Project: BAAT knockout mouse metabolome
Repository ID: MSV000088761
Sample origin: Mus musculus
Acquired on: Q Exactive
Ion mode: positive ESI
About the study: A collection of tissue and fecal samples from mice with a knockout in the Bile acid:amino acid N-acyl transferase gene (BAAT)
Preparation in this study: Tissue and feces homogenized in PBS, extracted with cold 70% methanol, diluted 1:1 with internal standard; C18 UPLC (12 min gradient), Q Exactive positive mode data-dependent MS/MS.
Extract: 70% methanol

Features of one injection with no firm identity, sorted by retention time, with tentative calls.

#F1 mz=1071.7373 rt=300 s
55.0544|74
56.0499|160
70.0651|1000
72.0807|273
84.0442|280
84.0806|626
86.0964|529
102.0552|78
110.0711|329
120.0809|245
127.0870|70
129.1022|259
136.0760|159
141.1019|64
Low-mass fragments fit 141.1019 C7H13N2O+, 136.0760 C8H10NO+, 127.0870 C6H11N2O+, 110.0711 C5H8N3+, 102.0552 C4H8NO2+, 86.0964 C5H12N+, 84.0806 C5H10N+, 84.0442 C4H6NO+, 72.0807 C4H10N+, 70.0651 C4H8N+, 56.0499 C3H6N+, 55.0544 C4H7+.

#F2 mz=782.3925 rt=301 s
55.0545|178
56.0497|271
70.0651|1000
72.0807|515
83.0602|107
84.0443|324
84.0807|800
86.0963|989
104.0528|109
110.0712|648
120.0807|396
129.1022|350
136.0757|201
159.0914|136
Low-mass fragments fit 159.0914 C10H11N2+, 136.0757 C8H10NO+, 110.0712 C5H8N3+, 86.0963 C5H12N+, 84.0807 C5H10N+, 84.0443 C4H6NO+, 83.0602 C4H7N2+, 72.0807 C4H10N+, 70.0651 C4H8N+, 56.0497 C3H6N+, 55.0545 C4H7+.

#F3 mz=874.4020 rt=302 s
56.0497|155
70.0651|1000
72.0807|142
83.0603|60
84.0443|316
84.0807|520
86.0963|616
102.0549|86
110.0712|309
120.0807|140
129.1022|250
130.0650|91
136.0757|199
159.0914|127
Low-mass fragments fit 159.0914 C10H11N2+, 136.0757 C8H10NO+, 130.0650 C9H8N+, 110.0712 C5H8N3+, 102.0549 C4H8NO2+, 86.0963 C5H12N+, 84.0807 C5H10N+, 84.0443 C4H6NO+, 83.0603 C4H7N2+, 72.0807 C4H10N+, 70.0651 C4H8N+, 56.0497 C3H6N+.

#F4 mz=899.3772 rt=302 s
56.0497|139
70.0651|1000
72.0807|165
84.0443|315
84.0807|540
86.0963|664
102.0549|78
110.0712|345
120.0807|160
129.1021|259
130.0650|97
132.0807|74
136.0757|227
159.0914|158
Low-mass fragments fit 159.0914 C10H11N2+, 136.0757 C8H10NO+, 132.0807 C9H10N+, 130.0650 C9H8N+, 110.0712 C5H8N3+, 102.0549 C4H8NO2+, 86.0963 C5H12N+, 84.0807 C5H10N+, 84.0443 C4H6NO+, 72.0807 C4H10N+, 70.0651 C4H8N+, 56.0497 C3H6N+.

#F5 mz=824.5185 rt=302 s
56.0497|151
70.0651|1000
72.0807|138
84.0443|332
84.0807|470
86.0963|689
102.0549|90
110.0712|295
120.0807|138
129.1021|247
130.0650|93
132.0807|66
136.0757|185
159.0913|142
Low-mass fragments fit 159.0913 C10H11N2+, 136.0757 C8H10NO+, 132.0807 C9H10N+, 130.0650 C9H8N+, 110.0712 C5H8N3+, 102.0549 C4H8NO2+, 86.0963 C5H12N+, 84.0807 C5H10N+, 84.0443 C4H6NO+, 72.0807 C4H10N+, 70.0651 C4H8N+, 56.0497 C3H6N+.

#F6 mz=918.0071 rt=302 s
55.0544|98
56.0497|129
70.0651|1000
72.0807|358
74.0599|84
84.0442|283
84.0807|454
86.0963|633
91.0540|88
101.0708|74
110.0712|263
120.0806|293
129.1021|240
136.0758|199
Low-mass fragments fit 136.0758 C8H10NO+, 110.0712 C5H8N3+, 101.0708 C4H9N2O+, 91.0540 C7H7+, 86.0963 C5H12N+, 84.0807 C5H10N+, 84.0442 C4H6NO+, 74.0599 C3H8NO+, 72.0807 C4H10N+, 70.0651 C4H8N+, 56.0497 C3H6N+, 55.0544 C4H7+.

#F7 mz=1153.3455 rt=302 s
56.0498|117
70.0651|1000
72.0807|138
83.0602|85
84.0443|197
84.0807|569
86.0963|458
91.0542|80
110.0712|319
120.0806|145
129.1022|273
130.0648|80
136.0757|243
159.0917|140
Low-mass fragments fit 159.0917 C10H11N2+, 136.0757 C8H10NO+, 130.0648 C9H8N+, 110.0712 C5H8N3+, 91.0542 C7H7+, 86.0963 C5H12N+, 84.0807 C5H10N+, 84.0443 C4H6NO+, 83.0602 C4H7N2+, 72.0807 C4H10N+, 70.0651 C4H8N+, 56.0498 C3H6N+.

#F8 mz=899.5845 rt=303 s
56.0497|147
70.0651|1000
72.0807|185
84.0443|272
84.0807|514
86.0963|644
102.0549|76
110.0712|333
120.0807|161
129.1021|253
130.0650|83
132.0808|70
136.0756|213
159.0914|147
Tentative composition C48H79N6O10+. Another ion of the same compound would help confirm this.
Assigned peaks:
159.0914 = C10H11N2+
136.0756 = C8H10NO+
132.0808 = C9H10N+
130.0650 = C9H8N+
110.0712 = C5H8N3+
102.0549 = C4H8NO2+
86.0963 = C5H12N+
84.0807 = C5H10N+
84.0443 = C4H6NO+
72.0807 = C4H10N+
70.0651 = C4H8N+
56.0497 = C3H6N+

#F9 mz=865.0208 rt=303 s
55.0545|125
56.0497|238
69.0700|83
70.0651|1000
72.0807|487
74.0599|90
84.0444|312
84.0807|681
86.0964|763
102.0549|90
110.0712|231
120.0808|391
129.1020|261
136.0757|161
Low-mass fragments fit 136.0757 C8H10NO+, 110.0712 C5H8N3+, 102.0549 C4H8NO2+, 86.0964 C5H12N+, 84.0807 C5H10N+, 84.0444 C4H6NO+, 74.0599 C3H8NO+, 72.0807 C4H10N+, 70.0651 C4H8N+, 69.0700 C5H9+, 56.0497 C3H6N+, 55.0545 C4H7+.

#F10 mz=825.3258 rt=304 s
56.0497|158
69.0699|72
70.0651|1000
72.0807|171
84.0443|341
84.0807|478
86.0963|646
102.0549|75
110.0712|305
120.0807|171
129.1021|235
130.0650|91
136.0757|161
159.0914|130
Low-mass fragments fit 159.0914 C10H11N2+, 136.0757 C8H10NO+, 130.0650 C9H8N+, 110.0712 C5H8N3+, 102.0549 C4H8NO2+, 86.0963 C5H12N+, 84.0807 C5H10N+, 84.0443 C4H6NO+, 72.0807 C4H10N+, 70.0651 C4H8N+, 69.0699 C5H9+, 56.0497 C3H6N+.

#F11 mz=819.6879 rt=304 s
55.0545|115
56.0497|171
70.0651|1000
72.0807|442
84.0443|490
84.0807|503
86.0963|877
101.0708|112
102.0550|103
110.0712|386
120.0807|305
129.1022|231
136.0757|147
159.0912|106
Low-mass fragments fit 159.0912 C10H11N2+, 136.0757 C8H10NO+, 110.0712 C5H8N3+, 102.0550 C4H8NO2+, 101.0708 C4H9N2O+, 86.0963 C5H12N+, 84.0807 C5H10N+, 84.0443 C4H6NO+, 72.0807 C4H10N+, 70.0651 C4H8N+, 56.0497 C3H6N+, 55.0545 C4H7+.

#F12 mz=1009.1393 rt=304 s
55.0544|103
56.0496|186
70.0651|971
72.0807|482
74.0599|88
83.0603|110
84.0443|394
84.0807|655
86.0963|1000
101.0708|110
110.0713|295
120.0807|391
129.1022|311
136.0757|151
Low-mass fragments fit 136.0757 C8H10NO+, 110.0713 C5H8N3+, 101.0708 C4H9N2O+, 86.0963 C5H12N+, 84.0807 C5H10N+, 84.0443 C4H6NO+, 83.0603 C4H7N2+, 74.0599 C3H8NO+, 72.0807 C4H10N+, 70.0651 C4H8N+, 56.0496 C3H6N+, 55.0544 C4H7+.

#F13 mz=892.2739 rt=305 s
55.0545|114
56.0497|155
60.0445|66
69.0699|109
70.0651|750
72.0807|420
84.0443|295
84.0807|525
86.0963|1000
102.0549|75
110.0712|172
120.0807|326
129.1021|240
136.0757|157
Low-mass fragments fit 136.0757 C8H10NO+, 110.0712 C5H8N3+, 102.0549 C4H8NO2+, 86.0963 C5H12N+, 84.0807 C5H10N+, 84.0443 C4H6NO+, 72.0807 C4H10N+, 70.0651 C4H8N+, 69.0699 C5H9+, 60.0445 C2H6NO+, 56.0497 C3H6N+, 55.0545 C4H7+.

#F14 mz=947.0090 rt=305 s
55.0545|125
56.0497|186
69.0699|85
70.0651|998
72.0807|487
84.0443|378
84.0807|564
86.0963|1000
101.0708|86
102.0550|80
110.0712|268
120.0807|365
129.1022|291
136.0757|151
Low-mass fragments fit 136.0757 C8H10NO+, 110.0712 C5H8N3+, 102.0550 C4H8NO2+, 101.0708 C4H9N2O+, 86.0963 C5H12N+, 84.0807 C5H10N+, 84.0443 C4H6NO+, 72.0807 C4H10N+, 70.0651 C4H8N+, 69.0699 C5H9+, 56.0497 C3H6N+, 55.0545 C4H7+.

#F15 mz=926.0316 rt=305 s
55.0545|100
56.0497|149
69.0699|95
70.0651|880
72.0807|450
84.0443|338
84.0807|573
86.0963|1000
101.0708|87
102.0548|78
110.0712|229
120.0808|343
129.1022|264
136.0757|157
Low-mass fragments fit 136.0757 C8H10NO+, 110.0712 C5H8N3+, 102.0548 C4H8NO2+, 101.0708 C4H9N2O+, 86.0963 C5H12N+, 84.0807 C5H10N+, 84.0443 C4H6NO+, 72.0807 C4H10N+, 70.0651 C4H8N+, 69.0699 C5H9+, 56.0497 C3H6N+, 55.0545 C4H7+.

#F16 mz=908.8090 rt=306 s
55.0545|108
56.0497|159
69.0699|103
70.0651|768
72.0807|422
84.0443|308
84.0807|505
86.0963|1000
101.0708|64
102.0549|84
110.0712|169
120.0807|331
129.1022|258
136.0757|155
Low-mass fragments fit 136.0757 C8H10NO+, 110.0712 C5H8N3+, 102.0549 C4H8NO2+, 101.0708 C4H9N2O+, 86.0963 C5H12N+, 84.0807 C5H10N+, 84.0443 C4H6NO+, 72.0807 C4H10N+, 70.0651 C4H8N+, 69.0699 C5H9+, 56.0497 C3H6N+, 55.0545 C4H7+.

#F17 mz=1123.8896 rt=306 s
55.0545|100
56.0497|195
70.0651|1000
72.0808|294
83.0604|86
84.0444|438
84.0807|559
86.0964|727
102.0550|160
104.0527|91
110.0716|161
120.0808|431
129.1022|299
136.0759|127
Low-mass fragments fit 136.0759 C8H10NO+, 102.0550 C4H8NO2+, 86.0964 C5H12N+, 84.0807 C5H10N+, 84.0444 C4H6NO+, 83.0604 C4H7N2+, 72.0808 C4H10N+, 70.0651 C4H8N+, 56.0497 C3H6N+, 55.0545 C4H7+.

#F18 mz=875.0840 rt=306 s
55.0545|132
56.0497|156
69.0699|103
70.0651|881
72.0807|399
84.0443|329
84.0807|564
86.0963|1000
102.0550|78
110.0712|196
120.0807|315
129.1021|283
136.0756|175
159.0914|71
Low-mass fragments fit 159.0914 C10H11N2+, 136.0756 C8H10NO+, 110.0712 C5H8N3+, 102.0550 C4H8NO2+, 86.0963 C5H12N+, 84.0807 C5H10N+, 84.0443 C4H6NO+, 72.0807 C4H10N+, 70.0651 C4H8N+, 69.0699 C5H9+, 56.0497 C3H6N+, 55.0545 C4H7+.

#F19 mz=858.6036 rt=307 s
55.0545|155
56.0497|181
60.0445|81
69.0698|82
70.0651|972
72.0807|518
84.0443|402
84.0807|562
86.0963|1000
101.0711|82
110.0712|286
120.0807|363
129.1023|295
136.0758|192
Low-mass fragments fit 136.0758 C8H10NO+, 110.0712 C5H8N3+, 101.0711 C4H9N2O+, 86.0963 C5H12N+, 84.0807 C5H10N+, 84.0443 C4H6NO+, 72.0807 C4H10N+, 70.0651 C4H8N+, 69.0698 C5H9+, 60.0445 C2H6NO+, 56.0497 C3H6N+, 55.0545 C4H7+.

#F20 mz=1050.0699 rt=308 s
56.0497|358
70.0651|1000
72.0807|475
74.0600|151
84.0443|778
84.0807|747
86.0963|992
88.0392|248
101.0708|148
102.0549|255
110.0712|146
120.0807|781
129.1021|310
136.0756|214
Low-mass fragments fit 136.0756 C8H10NO+, 110.0712 C5H8N3+, 102.0549 C4H8NO2+, 101.0708 C4H9N2O+, 88.0392 C3H6NO2+, 86.0963 C5H12N+, 84.0807 C5H10N+, 84.0443 C4H6NO+, 74.0600 C3H8NO+, 72.0807 C4H10N+, 70.0651 C4H8N+, 56.0497 C3H6N+.

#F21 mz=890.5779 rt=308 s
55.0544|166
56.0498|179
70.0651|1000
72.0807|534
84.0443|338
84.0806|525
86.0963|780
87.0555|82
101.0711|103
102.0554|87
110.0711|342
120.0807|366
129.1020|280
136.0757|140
Low-mass fragments fit 136.0757 C8H10NO+, 110.0711 C5H8N3+, 102.0554 C4H8NO2+, 101.0711 C4H9N2O+, 87.0555 C3H7N2O+, 86.0963 C5H12N+, 84.0806 C5H10N+, 84.0443 C4H6NO+, 72.0807 C4H10N+, 70.0651 C4H8N+, 56.0498 C3H6N+, 55.0544 C4H7+.

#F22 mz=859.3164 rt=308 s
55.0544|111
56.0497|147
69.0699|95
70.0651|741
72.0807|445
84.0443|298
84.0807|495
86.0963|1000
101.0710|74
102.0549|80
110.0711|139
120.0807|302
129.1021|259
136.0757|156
Low-mass fragments fit 136.0757 C8H10NO+, 110.0711 C5H8N3+, 102.0549 C4H8NO2+, 101.0710 C4H9N2O+, 86.0963 C5H12N+, 84.0807 C5H10N+, 84.0443 C4H6NO+, 72.0807 C4H10N+, 70.0651 C4H8N+, 69.0699 C5H9+, 56.0497 C3H6N+, 55.0544 C4H7+.

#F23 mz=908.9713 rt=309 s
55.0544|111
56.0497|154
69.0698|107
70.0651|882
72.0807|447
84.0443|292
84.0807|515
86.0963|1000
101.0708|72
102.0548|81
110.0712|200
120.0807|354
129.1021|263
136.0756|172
Low-mass fragments fit 136.0756 C8H10NO+, 110.0712 C5H8N3+, 102.0548 C4H8NO2+, 101.0708 C4H9N2O+, 86.0963 C5H12N+, 84.0807 C5H10N+, 84.0443 C4H6NO+, 72.0807 C4H10N+, 70.0651 C4H8N+, 69.0698 C5H9+, 56.0497 C3H6N+, 55.0544 C4H7+.

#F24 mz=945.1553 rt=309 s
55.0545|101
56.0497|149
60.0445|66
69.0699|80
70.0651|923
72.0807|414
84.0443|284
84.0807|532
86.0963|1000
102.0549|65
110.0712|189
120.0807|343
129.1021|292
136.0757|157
Low-mass fragments fit 136.0757 C8H10NO+, 110.0712 C5H8N3+, 102.0549 C4H8NO2+, 86.0963 C5H12N+, 84.0807 C5H10N+, 84.0443 C4H6NO+, 72.0807 C4H10N+, 70.0651 C4H8N+, 69.0699 C5H9+, 60.0445 C2H6NO+, 56.0497 C3H6N+, 55.0545 C4H7+.

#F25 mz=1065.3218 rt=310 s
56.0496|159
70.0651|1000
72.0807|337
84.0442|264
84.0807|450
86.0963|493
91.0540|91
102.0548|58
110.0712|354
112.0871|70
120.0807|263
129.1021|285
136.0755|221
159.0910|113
Low-mass fragments fit 159.0910 C10H11N2+, 136.0755 C8H10NO+, 112.0871 C5H10N3+, 110.0712 C5H8N3+, 102.0548 C4H8NO2+, 91.0540 C7H7+, 86.0963 C5H12N+, 84.0807 C5H10N+, 84.0442 C4H6NO+, 72.0807 C4H10N+, 70.0651 C4H8N+, 56.0496 C3H6N+.

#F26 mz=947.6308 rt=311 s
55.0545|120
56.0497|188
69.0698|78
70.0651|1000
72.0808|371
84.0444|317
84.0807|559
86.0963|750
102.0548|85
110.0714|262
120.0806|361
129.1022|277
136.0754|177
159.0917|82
Low-mass fragments fit 159.0917 C10H11N2+, 136.0754 C8H10NO+, 110.0714 C5H8N3+, 102.0548 C4H8NO2+, 86.0963 C5H12N+, 84.0807 C5H10N+, 84.0444 C4H6NO+, 72.0808 C4H10N+, 70.0651 C4H8N+, 69.0698 C5H9+, 56.0497 C3H6N+, 55.0545 C4H7+.

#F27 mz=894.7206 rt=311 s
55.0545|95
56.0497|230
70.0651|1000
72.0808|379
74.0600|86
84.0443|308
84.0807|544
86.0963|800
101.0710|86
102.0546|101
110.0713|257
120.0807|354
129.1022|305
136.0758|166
Low-mass fragments fit 136.0758 C8H10NO+, 110.0713 C5H8N3+, 102.0546 C4H8NO2+, 101.0710 C4H9N2O+, 86.0963 C5H12N+, 84.0807 C5H10N+, 84.0443 C4H6NO+, 74.0600 C3H8NO+, 72.0808 C4H10N+, 70.0651 C4H8N+, 56.0497 C3H6N+, 55.0545 C4H7+.

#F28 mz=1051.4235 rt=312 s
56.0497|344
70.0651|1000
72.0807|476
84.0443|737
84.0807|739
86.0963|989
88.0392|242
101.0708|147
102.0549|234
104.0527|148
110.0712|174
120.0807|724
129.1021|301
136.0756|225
Tentative composition C46H63N14O11S2+. Class: Polypeptides.
Ranked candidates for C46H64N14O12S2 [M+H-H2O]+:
Desmopressin, N=C(N)NCCCC(NC(=O)C1CCCN1C(=O)C1CSSCCC(=O)NC(Cc2ccc(O)cc2)C(=O)NC(Cc2ccccc2)C(=O)NC(CCC(N)=O)C(=O)NC(CC(N)=O)C(=O)N1)C(=O)NCC(N)=O 0.30
none of these 0.70
Assigned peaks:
136.0756 = C8H10NO+
110.0712 = C5H8N3+
104.0527 = C4H10NS+
102.0549 = C4H8NO2+
101.0708 = C4H9N2O+
88.0392 = C3H6NO2+
86.0963 = C5H12N+
84.0807 = C5H10N+
84.0443 = C4H6NO+
72.0807 = C4H10N+
70.0651 = C4H8N+
56.0497 = C3H6N+

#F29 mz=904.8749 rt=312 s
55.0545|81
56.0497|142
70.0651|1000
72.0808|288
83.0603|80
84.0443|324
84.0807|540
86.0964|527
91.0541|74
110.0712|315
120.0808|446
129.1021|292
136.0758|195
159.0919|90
Low-mass fragments fit 159.0919 C10H11N2+, 136.0758 C8H10NO+, 110.0712 C5H8N3+, 91.0541 C7H7+, 86.0964 C5H12N+, 84.0807 C5H10N+, 84.0443 C4H6NO+, 83.0603 C4H7N2+, 72.0808 C4H10N+, 70.0651 C4H8N+, 56.0497 C3H6N+, 55.0545 C4H7+.
